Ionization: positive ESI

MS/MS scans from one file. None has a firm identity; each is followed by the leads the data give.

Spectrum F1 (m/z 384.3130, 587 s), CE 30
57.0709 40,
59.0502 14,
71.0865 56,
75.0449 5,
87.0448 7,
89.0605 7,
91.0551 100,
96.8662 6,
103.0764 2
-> By mass alone: 91.0551 C7H7+, 89.0605 C4H9O2+, 87.0448 C4H7O2+, 75.0449 C3H7O2+, 71.0865 C5H11+. Commonly read as 91.0551 (benzyl or tropylium), though other structures fit.

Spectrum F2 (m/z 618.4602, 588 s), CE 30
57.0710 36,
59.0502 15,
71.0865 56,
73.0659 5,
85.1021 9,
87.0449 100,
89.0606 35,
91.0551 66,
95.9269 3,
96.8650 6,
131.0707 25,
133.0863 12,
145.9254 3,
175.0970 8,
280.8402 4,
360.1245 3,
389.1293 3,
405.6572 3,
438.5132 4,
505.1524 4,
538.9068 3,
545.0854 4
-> Candidate ion formulas, none certain: C33H64NO9+ (score 0.36, explains 61%). By mass alone: 131.0707 C6H11O3+, 91.0551 C7H7+, 89.0606 C4H9O2+, 87.0449 C4H7O2+, 71.0865 C5H11+. Commonly read as 91.0551 (benzyl or tropylium), 89.0606 (polyethylene glycol unit), though other structures fit.

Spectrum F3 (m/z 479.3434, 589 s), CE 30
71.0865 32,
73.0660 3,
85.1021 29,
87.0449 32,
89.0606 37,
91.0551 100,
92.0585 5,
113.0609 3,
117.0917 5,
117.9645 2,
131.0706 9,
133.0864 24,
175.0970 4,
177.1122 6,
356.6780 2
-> By mass alone: 91.0551 C7H7+, 89.0606 C4H9O2+, 87.0449 C4H7O2+, 85.1021 C6H13+, 71.0865 C5H11+. Commonly read as 91.0551 (benzyl or tropylium), 89.0606 (polyethylene glycol unit), though other structures fit.

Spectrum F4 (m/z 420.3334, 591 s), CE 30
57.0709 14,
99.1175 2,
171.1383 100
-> Assigned ions: 171.1383 C10H19O2+, 57.0709 C4H9+. Tentatively Triethylene glycol bis(2-ethylhexanoate), CCCCC(CC)C(=O)OCCOCCOCCOC(=O)C(CC)CCCC (C22H42O6, [M+NH4]+). Estimated probability 0.59.
Structure candidates for C22H42O6 [M+NH4]+, most likely first: Triethylene glycol bis(2-ethylhexanoate), CCCCC(CC)C(=O)OCCOCCOCCOC(=O)C(CC)CCCC: 59%; none of these: 41%

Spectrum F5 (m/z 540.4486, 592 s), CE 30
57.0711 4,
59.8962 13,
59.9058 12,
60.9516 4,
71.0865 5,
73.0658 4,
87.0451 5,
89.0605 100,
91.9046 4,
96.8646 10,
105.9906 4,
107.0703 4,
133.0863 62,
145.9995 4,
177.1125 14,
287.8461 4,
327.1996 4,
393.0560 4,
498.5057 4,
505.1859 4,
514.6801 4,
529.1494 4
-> Ion formula probably C28H62NO8+. Estimated probability 0.61.
Structure candidates for C28H58O8 [M+NH4]+, most likely first: CCCCCCCCCCCCCCOCCOCCOCCOCCOCCOCCOCCO: 31%; none of these: 69%

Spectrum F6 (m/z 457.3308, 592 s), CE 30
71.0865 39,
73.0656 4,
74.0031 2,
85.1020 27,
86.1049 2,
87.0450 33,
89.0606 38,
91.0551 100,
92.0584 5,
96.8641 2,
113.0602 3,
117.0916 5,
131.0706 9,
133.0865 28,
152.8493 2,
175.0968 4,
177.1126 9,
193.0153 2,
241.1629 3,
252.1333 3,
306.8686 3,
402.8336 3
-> By mass alone: 133.0865 C6H13O3+, 91.0551 C7H7+, 89.0606 C4H9O2+, 87.0450 C4H7O2+, 85.1020 C6H13+. Commonly read as 133.0865 (polyethylene glycol unit), 91.0551 (benzyl or tropylium), 89.0606 (polyethylene glycol unit), though other structures fit.

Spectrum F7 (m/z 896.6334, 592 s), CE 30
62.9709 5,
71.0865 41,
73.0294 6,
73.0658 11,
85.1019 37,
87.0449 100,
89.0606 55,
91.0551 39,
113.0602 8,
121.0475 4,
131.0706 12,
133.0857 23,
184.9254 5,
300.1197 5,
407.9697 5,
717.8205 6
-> By mass alone: 91.0551 C7H7+, 89.0606 C4H9O2+, 87.0449 C4H7O2+, 85.1019 C6H13+, 71.0865 C5H11+. Commonly read as 91.0551 (benzyl or tropylium), 89.0606 (polyethylene glycol unit), though other structures fit.

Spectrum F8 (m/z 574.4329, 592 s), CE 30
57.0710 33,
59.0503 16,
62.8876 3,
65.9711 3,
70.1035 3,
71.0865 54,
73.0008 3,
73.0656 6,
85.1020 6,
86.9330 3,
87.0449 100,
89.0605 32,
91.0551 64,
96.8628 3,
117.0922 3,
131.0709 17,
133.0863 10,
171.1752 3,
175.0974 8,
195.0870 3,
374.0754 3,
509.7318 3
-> Candidate ion formulas, none certain: C31H60NO8+ (score 0.70, explains 72%). If C31H60NO8+: main product ions: 131.0709 C6H11O3+, 91.0551 C7H7+, 87.0449 C4H7O2+, 71.0865 C5H11+, 59.0503 C3H7O+, 57.0710 C4H9+.

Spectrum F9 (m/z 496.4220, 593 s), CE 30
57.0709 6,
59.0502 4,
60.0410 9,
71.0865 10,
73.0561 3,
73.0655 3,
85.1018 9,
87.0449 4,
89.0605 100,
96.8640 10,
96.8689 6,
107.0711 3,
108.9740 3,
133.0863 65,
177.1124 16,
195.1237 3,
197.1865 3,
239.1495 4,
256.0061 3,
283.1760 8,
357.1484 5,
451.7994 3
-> [M+NH4]+ of C26H54O7; a weak lead is 3,6,9,12,15,18-Hexaoxadotriacontan-1-ol, CCCCCCCCCCCCCCOCCOCCOCCOCCOCCOCCO or something close to it. Class: Organooxygen compounds. Estimated probability 0.54.
Structure candidates for C26H54O7 [M+NH4]+, most likely first: 3,6,9,12,15,18-Hexaoxadotriacontan-1-ol, CCCCCCCCCCCCCCOCCOCCOCCOCCOCCOCCO: 54%; none of these: 46%

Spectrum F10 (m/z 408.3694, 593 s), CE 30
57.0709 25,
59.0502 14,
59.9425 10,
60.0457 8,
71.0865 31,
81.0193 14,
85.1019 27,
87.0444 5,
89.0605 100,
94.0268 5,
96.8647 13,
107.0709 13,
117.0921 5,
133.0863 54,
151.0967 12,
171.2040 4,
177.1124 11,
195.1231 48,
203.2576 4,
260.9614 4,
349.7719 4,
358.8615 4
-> [M+NH4]+ of C22H46O5; a weak lead is 2-[2-[2-(2-tetradecoxyethoxy)ethoxy]ethoxy]ethanol, CCCCCCCCCCCCCCOCCOCCOCCOCCO or something close to it. Estimated probability 0.63.
Structure candidates for C22H46O5 [M+NH4]+, most likely first: 2-[2-[2-(2-tetradecoxyethoxy)ethoxy]ethoxy]ethanol, CCCCCCCCCCCCCCOCCOCCOCCOCCO: 63%; none of these: 37%

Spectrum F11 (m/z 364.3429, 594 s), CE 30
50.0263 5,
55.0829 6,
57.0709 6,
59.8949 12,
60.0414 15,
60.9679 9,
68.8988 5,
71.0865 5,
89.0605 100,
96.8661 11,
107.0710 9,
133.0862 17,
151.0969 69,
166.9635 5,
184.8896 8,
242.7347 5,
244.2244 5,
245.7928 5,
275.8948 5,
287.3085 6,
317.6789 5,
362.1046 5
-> C20H46NO4+; most likely C20H42O4 as [M+NH4]+. No structure assigned. Estimated probability 0.75.
Structure candidates for C20H42O4 [M+NH4]+, most likely first: 2-[2-(2-tetradecoxyethoxy)ethoxy]ethanol, CCCCCCCCCCCCCCOCCOCCOCCO: 38%; 1-[2-[2-(2-heptoxyethoxy)ethoxy]ethoxy]heptane, CCCCCCCOCCOCCOCCOCCCCCCC: 3%; none of these: 59%

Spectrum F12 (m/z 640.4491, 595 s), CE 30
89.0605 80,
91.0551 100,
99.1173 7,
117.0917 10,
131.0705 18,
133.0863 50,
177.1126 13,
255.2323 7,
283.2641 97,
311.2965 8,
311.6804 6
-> By mass alone: 133.0863 C6H13O3+, 117.0917 C6H13O2+, 99.1173 C7H15+, 91.0551 C7H7+, 89.0605 C4H9O2+. Commonly read as 133.0863 (polyethylene glycol unit), 91.0551 (benzyl or tropylium), 89.0605 (polyethylene glycol unit), though other structures fit.

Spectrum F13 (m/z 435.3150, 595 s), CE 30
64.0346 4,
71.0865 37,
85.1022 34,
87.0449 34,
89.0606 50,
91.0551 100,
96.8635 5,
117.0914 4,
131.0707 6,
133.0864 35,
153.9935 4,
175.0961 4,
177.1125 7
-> Candidate ion formulas, none certain: C23H47O5S+ (score 0.88, explains 89%). Top candidate: [M+H]+ of C23H46O5S. If C23H47O5S+: fragments: 91.0551 C7H7+, 87.0449 C4H7O2+, 85.1022 C6H13+, 71.0865 C5H11+.

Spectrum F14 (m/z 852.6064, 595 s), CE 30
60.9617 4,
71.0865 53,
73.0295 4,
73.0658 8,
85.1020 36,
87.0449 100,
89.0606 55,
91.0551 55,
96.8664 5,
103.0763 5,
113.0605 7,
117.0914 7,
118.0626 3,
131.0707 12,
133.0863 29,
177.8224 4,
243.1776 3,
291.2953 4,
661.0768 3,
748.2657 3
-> Fragments: 91.0551 C7H7+, 89.0606 C4H9O2+, 87.0449 C4H7O2+. Ion formula probably C44H86NO14+. Estimated probability 0.57.
Structure candidates for C44H82O14 [M+NH4]+, most likely first: CCCCCCCCCCCCc1ccc(OCCOCCOCCOCCOCCOCCOCCOCCOCCOCCOCCOCCOCCO)cc1 (in silico): 19%; none of these: 81%

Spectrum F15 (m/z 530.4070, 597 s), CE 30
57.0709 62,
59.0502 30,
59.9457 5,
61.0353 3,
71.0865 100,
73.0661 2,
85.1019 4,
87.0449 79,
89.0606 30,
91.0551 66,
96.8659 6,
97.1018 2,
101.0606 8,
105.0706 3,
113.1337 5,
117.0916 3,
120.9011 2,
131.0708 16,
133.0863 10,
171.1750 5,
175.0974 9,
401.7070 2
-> Fragment formulas: 91.0551 C7H7+, 87.0449 C4H7O2+, 71.0865 C5H11+, 57.0709 C4H9+. C29H56NO7+; most likely C29H52O7 as [M+NH4]+. No structure assigned. Estimated probability 0.78.

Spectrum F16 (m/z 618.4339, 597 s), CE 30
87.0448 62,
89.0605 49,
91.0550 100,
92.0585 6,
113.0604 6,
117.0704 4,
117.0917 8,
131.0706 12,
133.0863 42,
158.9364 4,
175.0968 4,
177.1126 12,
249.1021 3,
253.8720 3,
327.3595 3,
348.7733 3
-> By mass alone: 133.0863 C6H13O3+, 117.0917 C6H13O2+, 91.0550 C7H7+, 89.0605 C4H9O2+, 87.0448 C4H7O2+. Commonly read as 133.0863 (polyethylene glycol unit), 91.0550 (benzyl or tropylium), 89.0605 (polyethylene glycol unit), though other structures fit.

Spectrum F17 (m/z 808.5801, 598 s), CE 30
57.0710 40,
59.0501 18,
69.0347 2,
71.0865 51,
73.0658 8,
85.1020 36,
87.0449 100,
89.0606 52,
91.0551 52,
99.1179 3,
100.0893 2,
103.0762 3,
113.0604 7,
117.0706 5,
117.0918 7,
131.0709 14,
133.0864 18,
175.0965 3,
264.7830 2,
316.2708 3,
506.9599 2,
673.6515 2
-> C42H82NO13+; most likely C42H78O13 as [M+NH4]+. No structure assigned. Estimated probability 0.73.
Structure candidates for C42H78O13 [M+NH4]+, most likely first: CCCCCCCCCCCCc1ccc(OCCOCCOCCOCCOCCOCCOCCOCCOCCOCCOCCOCCO)cc1 (in silico): 15%; CC(C)CCCCC(CC(C)C)c1ccc(OCCOCCOCCOCCOCCOCCOCCOCCOCCOCCOCCOCCO)cc1: 8%; none of these: 77%

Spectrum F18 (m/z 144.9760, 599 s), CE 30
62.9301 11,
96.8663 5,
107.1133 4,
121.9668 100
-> Reads as inorganic or metal-containing ion. Estimated probability 0.65.

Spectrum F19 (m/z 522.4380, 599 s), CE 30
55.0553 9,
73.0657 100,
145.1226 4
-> Ion formula probably C28H60NO7+. Another ion of the same compound would help confirm this. Estimated probability 0.73.

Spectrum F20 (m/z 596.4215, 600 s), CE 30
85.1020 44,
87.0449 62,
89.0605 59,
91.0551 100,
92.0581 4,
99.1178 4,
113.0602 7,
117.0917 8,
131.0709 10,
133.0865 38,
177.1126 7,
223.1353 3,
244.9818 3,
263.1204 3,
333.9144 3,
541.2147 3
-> By mass alone: 133.0865 C6H13O3+, 91.0551 C7H7+, 89.0605 C4H9O2+, 87.0449 C4H7O2+, 85.1020 C6H13+. Commonly read as 133.0865 (polyethylene glycol unit), 91.0551 (benzyl or tropylium), 89.0605 (polyethylene glycol unit), though other structures fit.

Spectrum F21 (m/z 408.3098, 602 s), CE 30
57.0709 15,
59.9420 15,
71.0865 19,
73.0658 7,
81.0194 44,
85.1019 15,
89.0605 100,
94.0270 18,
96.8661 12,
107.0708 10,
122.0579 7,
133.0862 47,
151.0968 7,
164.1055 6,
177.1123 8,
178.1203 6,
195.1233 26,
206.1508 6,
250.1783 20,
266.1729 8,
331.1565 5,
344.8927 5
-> Ion formula probably C22H43NNaO4+. Estimated probability 0.67.

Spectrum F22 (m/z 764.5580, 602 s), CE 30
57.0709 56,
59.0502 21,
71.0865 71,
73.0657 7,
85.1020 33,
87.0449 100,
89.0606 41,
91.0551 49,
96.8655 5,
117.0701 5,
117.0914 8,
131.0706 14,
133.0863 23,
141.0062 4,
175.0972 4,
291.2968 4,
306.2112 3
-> By mass alone: 91.0551 C7H7+, 89.0606 C4H9O2+, 87.0449 C4H7O2+, 85.1020 C6H13+, 71.0865 C5H11+. Commonly read as 91.0551 (benzyl or tropylium), 89.0606 (polyethylene glycol unit), though other structures fit.
